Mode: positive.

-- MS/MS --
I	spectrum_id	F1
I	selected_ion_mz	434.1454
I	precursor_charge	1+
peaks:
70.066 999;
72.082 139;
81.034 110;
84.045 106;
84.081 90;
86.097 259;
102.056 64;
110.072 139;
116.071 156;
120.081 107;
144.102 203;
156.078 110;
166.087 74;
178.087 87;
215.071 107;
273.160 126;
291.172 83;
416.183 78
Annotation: Small ions: 156.078 C6H10N3O2+, 144.102 C7H14NO2+, 120.081 C8H10N+, 116.071 C5H10NO2+, 110.072 C5H8N3+, 102.056 C4H8NO2+, 86.097 C5H12N+, 84.081 C5H10N+, 84.045 C4H6NO+, 81.034 C5H5O+, 72.082 C4H10N+, 70.066 C4H8N+. No formula scored well. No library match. Eluted at 457 s.

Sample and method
Source given for the study: cereal vinegar sediment (food)
Instrument: Q Exactive HF-X
Sample metadata: material: cereal vinegar sediment; method: positive mode, HSS T3, Q Exactive HF-X; extract: 80% methanol
Project: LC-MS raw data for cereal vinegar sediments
Tags: cereal vinegar sediment, LC-MS
